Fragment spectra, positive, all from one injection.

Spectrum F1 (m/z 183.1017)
57.0340:123[C3H5O+] 67.0546:101[C5H7+] 69.0339:259[C4H5O+] 72.9374:109 81.0701:108[C6H9+] 91.0543:154[C7H7+ loss of C3H8O3] 93.0700:175[C7H9+ loss of C3H6O3] 95.0494:105[C6H7O+ loss of C4H8O2] 95.0857:163[C7H11+ loss of C3H4O3] 99.0442:112[C5H7O2+ loss of C5H8O] 109.0649:113[C7H9O+ loss of C3H6O2] 113.9638:999 119.0857:341[C9H11+ loss of CH2O2 + H2O] 123.0805:217[C8H11O+ loss of C2H4O2] 131.9744:417 137.0962:272[C9H13O+ loss of CH2O2] 139.0755:119[C8H11O2+ loss of C2H4O] 141.9588:170 147.0806:268[C10H11O+ loss of 2 H2O] 159.9694:190 165.0912:304[C10H13O2+ loss of H2O] 183.1021:167[C10H15O3+ precursor]
Annotation: Ion C10H15O3+, likely [M+H]+ of C10H14O3; structure open. Elutes at 1.7 min.

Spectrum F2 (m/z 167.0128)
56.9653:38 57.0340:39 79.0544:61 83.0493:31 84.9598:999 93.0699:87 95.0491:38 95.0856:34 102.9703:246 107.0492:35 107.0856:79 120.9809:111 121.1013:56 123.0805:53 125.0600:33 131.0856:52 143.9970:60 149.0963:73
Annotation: Reads as inorganic or metal-containing ion. Elutes at 1.8 min.

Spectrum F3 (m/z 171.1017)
55.0547:388[C4H7+] 67.0546:128[C5H7+] 69.0703:139[C5H9+] 71.0495:478[C4H7O+] 79.0545:182[C6H7+ loss of C3H8O3] 81.0702:123[C6H9+ loss of C3H6O3] 83.0857:999[C6H11+ loss of C3H4O3] 85.0649:821[C5H9O+ loss of C4H6O2] 87.0442:398[C4H7O2+ loss of C5H8O] 89.0710:159 93.0700:449[C7H9+ loss of C2H6O3] 99.0441:884[C5H7O2+ loss of C4H8O] 107.0856:378[C8H11+ loss of CH2O2 + H2O] 109.0650:169[C7H9O+ loss of C2H6O2] 111.0442:221[C6H7O2+ loss of C3H8O] 111.0805:863[C7H11O+ loss of C2H4O2] 125.0962:493[C8H13O+ loss of CH2O2] 129.0911:142[C7H13O2+ loss of C2H2O] 135.0806:177[C9H11O+ loss of 2 H2O] 148.9771:183 153.0912:285[C9H13O2+ loss of H2O] 171.1018:466[C9H15O3+ precursor]
Annotation: Ion C9H15O3+, likely [M+H]+ of C9H14O3; structure open. Elutes at 1.8 min.

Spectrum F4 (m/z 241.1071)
57.0340:291[C3H5O+] 71.0495:224[C4H7O+] 79.0544:272[C6H7+] 81.0337:202[C5H5O+] 81.0701:239[C6H9+] 91.0544:242[C7H7+] 93.0700:864[C7H9+] 95.0492:189[C6H7O+] 107.0856:188[C8H11+] 111.0804:187[C7H11O+] 121.0649:999[C8H9O+] 121.1012:207[C9H13+] 131.0856:196[C10H11+] 139.0755:480[C8H11O2+] 139.1120:186[C9H15O+] 149.0600:329[C9H9O2+ loss of C3H8O3] 149.0964:255[C10H13O+ loss of C2H4O4] 152.0820:281 167.0705:984[C9H11O3+ loss of C3H6O2] 170.0925:234 177.0909:203[C11H13O2+ loss of CH2O2 + H2O] 241.1051:715[C12H17O5+ precursor]
Annotation: Ion C12H17O5+, likely [M+H]+ of C12H16O5; structure open. Elutes at 1.9 min.

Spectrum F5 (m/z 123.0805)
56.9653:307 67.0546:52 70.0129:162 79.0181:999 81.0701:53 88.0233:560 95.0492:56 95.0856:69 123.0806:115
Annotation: Ion C8H11O+, likely [M+H]+ of C8H10O; structure open. Elutes at 2.0 min.

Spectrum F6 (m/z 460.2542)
81.0701:132[C6H9+] 84.0810:134[C5H10N+] 89.0599:75[C4H9O2+] 99.0441:133[C5H7O2+] 101.0234:96[C4H5O3+] 102.0915:135[C5H12NO+] 115.0391:99[C5H7O3+] 123.1169:408[C9H15+] 133.0861:44[C6H13O3+] 145.0497:82[C6H9O4+] 159.0654:155[C7H11O4+] 176.0915:32 189.0760:182[C8H13O5+] 206.1027:35 216.1234:598[C10H18NO4+] 236.1497:67[C10H22NO5+] 246.1338:999[C11H20NO5+] 247.1368:57 272.1494:39 460.2545:434[C22H38NO9+ precursor]
Annotation: Ion C22H38NO9+, likely [M+H]+ of C22H37NO9; structure open. Elutes at 2.0 min.
Possible structures for C22H37NO9 [M+H]+ (probability): COC(=O)CCC(=O)OC1CC(C)(C)N(CCOC(=O)CCC(=O)OCCO)C(C)(C)C1 (in silico), p=0.20; other, p=0.80

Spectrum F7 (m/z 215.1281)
57.0340:131[C3H5O+] 67.0546:90[C5H7+] 69.0703:46[C5H9+] 71.0495:42[C4H7O+] 79.0545:30 81.0701:61[C6H9+] 93.0700:41[C7H9+] 95.0857:999[C7H11+] 96.0889:41 97.0649:50[C6H9O+] 103.0391:170[C4H7O3+] 123.0805:42[C8H11O+ loss of C3H8O3] 141.0911:53[C8H13O2+ loss of C3H6O2] 159.1019:155[C8H15O3+ loss of C3H4O] 166.1229:82 184.1335:150 215.1278:199[C11H19O4+ precursor]
Annotation: Ion C11H19O4+, likely [M+H]+ of C11H18O4; structure open. Elutes at 2.1 min.

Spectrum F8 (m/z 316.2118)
67.0546:30 69.0702:50[C5H9+] 86.0965:41[C5H12N+] 102.0914:31 133.0650:108[C9H9O+] 166.1228:35 184.1335:108[C10H18NO2+] 252.1959:235[C15H26NO2+ loss of CH2O2 + H2O] 261.0420:75 270.2063:999[C15H28NO3+ loss of CH2O2] 271.2098:87 316.2122:279[C16H30NO5+ precursor]
Annotation: Ion C16H30NO5+, likely [M+H]+ of C16H29NO5; structure open. Class: Carboxylic acids and derivatives. Elutes at 2.2 min.

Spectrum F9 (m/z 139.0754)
56.9653:270 67.0546:57[C5H7+ loss of C3H4O2] 71.0495:35 79.0545:863[C6H7+ loss of C2H4O2] 81.0701:57[C6H9+ loss of C2H2O2] 83.0493:62[C5H7O+ loss of C3H4O] 93.0699:75[C7H9+ loss of CH2O2] 95.0492:102[C6H7O+ loss of C2H4O] 95.0856:32 97.0649:74[C6H9O+ loss of C2H2O] 107.0492:999[C7H7O+ loss of CH4O] 108.0525:35 111.0805:84[C7H11O+ loss of CO] 139.0755:257[C8H11O2+ precursor]
Annotation: Ion C8H11O2+, likely [M+H]+ of C8H10O2; structure open. Elutes at 2.2 min.

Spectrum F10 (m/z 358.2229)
67.0546:148[C5H7+] 69.0703:224[C5H9+] 71.0495:178[C4H7O+] 79.0544:143[C6H7+] 81.0337:135[C5H5O+] 86.0966:999[C5H12N+] 91.0543:169[C7H7+] 93.0700:134[C7H9+] 97.0649:719[C6H9O+] 99.0805:159[C6H11O+] 109.0649:136[C7H9O+] 115.0755:204[C6H11O2+] 117.0699:130[C9H9+] 129.0699:150[C10H9+] 131.0857:145[C10H11+] 145.1014:268[C11H13+] 163.1119:321[C11H15O+] 173.0964:162[C12H13O+] 191.1069:190[C12H15O2+] 199.1807:440 227.1758:132 305.1736:142[C18H25O4+ loss of 2 H2O + NH3]
Annotation: Best ion formula, uncertain: C18H32NO6+. Elutes at 2.2 min.

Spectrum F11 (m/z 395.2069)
57.0340:667[C3H5O+] 67.0546:472[C5H7+] 79.0545:616[C6H7+] 81.0700:541[C6H9+] 83.0494:401[C5H7O+] 91.0542:410[C7H7+] 93.0699:378[C7H9+] 95.0493:626[C6H7O+] 107.0491:505[C7H7O+] 109.0649:684[C7H9O+] 123.0806:369[C8H11O+] 125.0598:390[C7H9O2+] 134.0963:555 135.0805:413[C9H11O+] 147.0806:424[C10H11O+] 177.0913:358[C11H13O2+] 229.1232:423[C15H17O2+] 257.1539:386[C17H21O2+] 275.1638:376[C17H23O3+] 285.1481:520[C18H21O3+] 377.1966:555[C21H29O6+ loss of H2O] 395.2073:999[C21H31O7+ precursor]
Annotation: Best ion formula, uncertain: C21H31O7+. Elutes at 2.2 min.

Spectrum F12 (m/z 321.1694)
57.0340:405[C3H5O+] 67.0546:355[C5H7+] 79.0544:546[C6H7+] 81.0701:446[C6H9+] 83.0494:323[C5H7O+] 91.0543:364[C7H7+] 93.0700:339[C7H9+] 95.0492:463[C6H7O+] 105.0699:332[C8H9+] 107.0492:377[C7H7O+] 109.0649:669[C7H9O+] 111.0441:350[C6H7O2+] 125.0598:298[C7H9O2+] 131.0857:316[C10H11+] 149.0963:295[C10H13O+] 257.1283:999 258.1119:644 285.1479:344[C18H21O3+ loss of 2 H2O] 303.1311:330 303.1596:423[C18H23O4+ loss of H2O] 304.1167:856 321.1689:939[C18H25O5+ precursor]
Annotation: Ion C18H25O5+, likely [M+H]+ of C18H24O5; structure open. Elutes at 2.4 min.

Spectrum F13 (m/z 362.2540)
67.0546:315[C5H7+] 69.0702:268[C5H9+] 79.0544:262[C6H7+] 81.0701:614[C6H9+] 93.0699:297[C7H9+] 95.0492:220[C6H7O+] 95.0855:284[C7H11+] 97.0648:709[C6H9O+] 107.0856:278[C8H11+] 109.0649:294[C7H9O+] 109.1013:265[C8H13+] 119.0856:249[C9H11+] 121.1012:279[C9H13+] 123.0805:248[C8H11O+] 125.0962:255[C8H13O+] 131.0856:244[C10H11+] 137.0962:431[C9H13O+] 163.1118:216[C11H15O+] 173.1176:423[C9H17O3+] 273.1848:380[C18H25O2+ loss of H11NO4] 291.1951:999[C18H27O3+ loss of H9NO3] 309.2054:531[C18H29O4+ loss of 2 H2O + NH3]
Annotation: Tentatively delta14-9-PhytoF, CCC(O)C=CC(O)C1CC(O)C(CCCCCCCC(=O)O)O1 or a related isomer (C18H32O6, [M+NH4]+). Elutes at 2.5 min.
Possible structures for C18H32O6 [M+NH4]+ (probability): delta14-10-PhytoF, CCC(O)C=CC1OC(C(O)CCCCCCCC(=O)O)CC1O, p=0.13; delta14-9-PhytoF, CCC(O)C=CC(O)C1CC(O)C(CCCCCCCC(=O)O)O1, p=0.09; delta10-13-PhytoF, CCC1OC(C(O)C=CC(O)CCCCCCCC(=O)O)CC1O, p=0.04; FA 18:2+4O, CCC(O)C1CC(O)C(C=CC(O)CCCCCCCC(=O)O)O1, p=0.04; other, p=0.70

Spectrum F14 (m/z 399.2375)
57.0340:702[C3H5O+] 67.0546:764[C5H7+] 69.0702:570[C5H9+] 79.0544:612[C6H7+] 81.0701:716[C6H9+] 91.0543:461[C7H7+] 93.0700:724[C7H9+] 95.0492:629[C6H7O+] 95.0856:608[C7H11+] 97.0649:746[C6H9O+] 107.0856:538[C8H11+] 109.0650:729[C7H9O+] 111.0441:490[C6H7O2+] 113.0599:481[C6H9O2+] 119.0858:493[C9H11+] 121.0649:476[C8H9O+] 121.1013:511[C9H13+] 123.0805:747[C8H11O+] 125.0961:536[C8H13O+] 159.0806:525[C11H11O+] 289.1795:839[C18H25O3+] 399.2385:999[C21H35O7+ precursor]
Annotation: Ion C21H35O7+, likely [M+H]+ of C21H34O7; structure open. Elutes at 2.5 min.

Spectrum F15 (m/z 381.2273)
57.0340:365[C3H5O+] 67.0546:431[C5H7+] 79.0545:383[C6H7+] 81.0701:427[C6H9+] 83.0493:313[C5H7O+] 91.0543:385[C7H7+] 93.0700:472[C7H9+] 105.0700:333[C8H9+] 109.0649:373[C7H9O+] 111.0441:891[C6H7O2+] 113.0598:476[C6H9O2+] 119.0857:360[C9H11+] 129.0548:517[C6H9O3+] 133.1012:348[C10H13+] 143.0704:340[C7H11O3+] 159.0806:329[C11H11O+] 185.0810:317[C9H13O4+] 203.0915:999[C9H15O5+] 217.1069:509[C10H17O5+] 271.1690:379[C18H23O2+] 289.1795:496[C18H25O3+ loss of C3H8O3] 381.2282:693[C21H33O6+ precursor]
Annotation: Ion C21H33O6+, likely [M+H]+ of C21H32O6; structure open. Elutes at 2.5 min.

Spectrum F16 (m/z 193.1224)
67.0546:335[C5H7+] 79.0544:394[C6H7+] 81.0337:923[C5H5O+] 81.0701:308[C6H9+] 91.0543:629[C7H7+] 93.0699:470[C7H9+] 95.0492:645[C6H7O+ loss of C6H10O] 105.0700:467[C8H9+ loss of C4H8O2] 109.0649:208[C7H9O+ loss of C5H8O] 119.0857:627[C9H11+ loss of C3H6O2] 129.0699:189[C10H9+ loss of C2H8O2] 131.0857:243[C10H11+ loss of C2H6O2] 133.0648:229[C9H9O+ loss of C3H8O] 133.1013:999[C10H13+ loss of C2H4O2] 135.0442:442[C8H7O2+ loss of C4H10] 147.0806:269[C10H11O+ loss of C2H6O] 147.1170:451[C11H15+ loss of CH2O2] 149.0963:231[C10H13O+ loss of C2H4O] 157.1015:289[C12H13+ loss of 2 H2O] 165.1276:359[C11H17O+ loss of CO] 175.1118:495[C12H15O+ loss of H2O] 193.1224:820[C12H17O2+ precursor]
Annotation: The ion is C12H17O2+. This scan alone may not settle the call. Elutes at 2.6 min.

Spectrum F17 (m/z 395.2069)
57.0340:185[C3H5O+] 67.0546:105[C5H7+] 81.0700:103[C6H9+] 83.0493:142[C5H7O+] 93.0699:166[C7H9+] 101.0598:134[C5H9O2+] 111.0441:263[C6H7O2+] 129.0547:150[C6H9O3+] 149.0963:106[C10H13O+] 159.0807:146[C11H11O+] 163.0755:181[C10H11O2+] 173.0963:111[C12H13O+] 175.1119:170[C12H15O+] 201.0913:132[C13H13O2+] 229.1226:177[C15H17O2+] 239.1433:142 259.1327:128[C16H19O3+] 267.1384:100[C18H19O2+] 285.1482:314[C18H21O3+] 303.1585:565[C18H23O4+ loss of C3H8O3] 377.1959:303[C21H29O6+ loss of H2O] 395.2051:999[C21H31O7+ precursor]
Annotation: Best ion formula, uncertain: C21H31O7+. Elutes at 2.6 min.

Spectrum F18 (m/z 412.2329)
57.0340:643[C3H5O+] 67.0546:503[C5H7+] 79.0545:560[C6H7+] 83.0493:448[C5H7O+] 93.0700:624[C7H9+] 111.0441:601[C6H7O2+] 121.0650:502[C8H9O+] 123.0803:446[C8H11O+] 125.0599:844[C7H9O2+] 135.0804:672[C9H11O+] 147.0806:452[C10H11O+] 159.0805:555[C11H11O+] 161.0963:478[C11H13O+] 163.0755:799[C10H11O2+] 185.0963:520[C13H13O+] 201.0914:491[C13H13O2+] 229.1227:527 239.1433:534 267.1385:513[C18H19O2+] 285.1479:999[C18H21O3+] 303.1585:878[C18H23O4+] 377.1964:978[C21H29O6+ loss of H2O + NH3]
Annotation: Best ion formula, uncertain: C21H34NO7+. Elutes at 2.6 min.

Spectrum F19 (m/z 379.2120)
57.0340:397[C3H5O+] 67.0546:562[C5H7+] 79.0545:494[C6H7+] 81.0701:583[C6H9+] 91.0542:450[C7H7+] 93.0699:499[C7H9+] 95.0856:410[C7H11+] 105.0699:444[C8H9+] 109.0648:494[C7H9O+] 119.0856:440[C9H11+] 125.0598:469[C7H9O2+] 131.0856:558[C10H11+] 133.1012:563[C10H13+] 145.1012:448[C11H13+] 157.1012:382[C12H13+] 161.0961:584[C11H13O+] 189.0912:539[C12H13O2+] 241.1587:491[C17H21O+] 269.1536:530[C18H21O2+] 287.1636:700[C18H23O3+ loss of C3H8O3] 361.2014:543[C21H29O5+ loss of H2O] 379.2105:999[C21H31O6+ precursor]
Annotation: Ion C21H31O6+, likely [M+H]+ of C21H30O6; structure open. Elutes at 2.6 min.

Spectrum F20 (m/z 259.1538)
55.0547:175[C4H7+] 57.0340:133[C3H5O+] 67.0546:144[C5H7+] 69.0338:172[C4H5O+] 79.0544:104[C6H7+] 81.0701:111[C6H9+] 83.0493:76[C5H7O+] 83.0857:199[C6H11+] 93.0700:90[C7H9+] 97.1013:728[C7H13+] 100.1121:53 107.0856:288[C8H11+] 109.1013:69[C8H13+] 125.0962:999[C8H13O+] 135.0805:176[C9H11O+] 153.0912:144[C9H13O2+] 171.1019:103[C9H15O3+ loss of C4H8O2] 189.1123:375[C9H17O4+ loss of C4H6O] 203.1279:332[C10H19O4+ loss of C3H4O] 212.2011:356 213.2046:114 259.1538:314[C13H23O5+ precursor]
Annotation: Ion C13H23O5+, likely [M+H]+ of C13H22O5; structure open. Elutes at 2.6 min.
Possible structures for C13H22O5 [M+H]+ (probability): COC(=O)CCCCCCCC(=O)OCC1CO1 (in silico), p=0.05; 9-[(3-methyloxiran-2-yl)methoxy]-9-oxononanoic acid, CC1OC1COC(=O)CCCCCCCC(=O)O, p=0.04; 10-(oxiran-2-ylmethoxy)-10-oxodecanoic acid, O=C(O)CCCCCCCCC(=O)OCC1CO1, p=0.03; other, p=0.88

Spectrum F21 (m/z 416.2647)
57.0340:333[C3H5O+] 67.0546:515[C5H7+] 69.0702:379[C5H9+] 79.0545:425[C6H7+] 81.0701:598[C6H9+] 83.0493:352[C5H7O+] 91.0543:356[C7H7+] 93.0700:494[C7H9+] 95.0856:453[C7H11+] 107.0492:437[C7H7O+] 107.0856:328[C8H11+] 111.0442:334[C6H7O2+] 119.0857:329[C9H11+] 121.1014:360[C9H13+] 145.1014:359[C11H13+] 149.0964:487[C10H13O+] 163.1120:402[C11H15O+] 271.1694:389[C18H23O2+] 289.1798:920[C18H25O3+] 331.1521:353 363.2173:999[C21H31O5+ loss of 2 H2O + NH3] 381.2284:950[C21H33O6+ loss of H2O + NH3]
Annotation: Ion C21H38NO7+, likely [M+NH4]+ of C21H34O7; structure open. This scan alone may not settle the call. Elutes at 2.8 min.

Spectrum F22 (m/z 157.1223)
55.0547:693[C4H7+] 56.9653:182 67.0546:205[C5H7+ loss of C4H10O2] 69.0702:814[C5H9+ loss of C4H8O2] 79.0544:262[C6H7+ loss of C3H10O2] 81.0701:283[C6H9+ loss of C3H8O2] 83.0493:279[C5H7O+ loss of C4H10O] 83.0857:365[C6H11+ loss of C3H6O2] 93.0699:446[C7H9+ loss of C2H8O2] 95.0855:422[C7H11+ loss of C2H6O2] 97.0077:336 97.0648:308[C6H9O+ loss of C3H8O] 97.1012:838[C7H13+ loss of C2H4O2] 106.9920:381 111.0806:128[C7H11O+ loss of C2H6O] 121.1012:180[C9H13+ loss of 2 H2O] 125.0026:999 125.0965:249[C8H13O+ loss of CH4O] 129.0701:390 139.1119:263[C9H15O+ loss of H2O] 142.0781:153 157.1216:138[C9H17O2+ precursor]
Annotation: Ion C9H17O2+, likely [M+H]+ of C9H16O2; structure open. Elutes at 2.9 min.

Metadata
Source given for the study: environmental samples
Mass spectrometer: Q Exactive
Study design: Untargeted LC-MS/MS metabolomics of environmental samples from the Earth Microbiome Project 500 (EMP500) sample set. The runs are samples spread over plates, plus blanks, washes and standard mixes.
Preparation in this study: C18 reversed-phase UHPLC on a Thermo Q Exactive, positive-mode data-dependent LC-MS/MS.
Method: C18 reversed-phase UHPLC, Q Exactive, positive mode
Dataset: EMP 500 Metabolomics
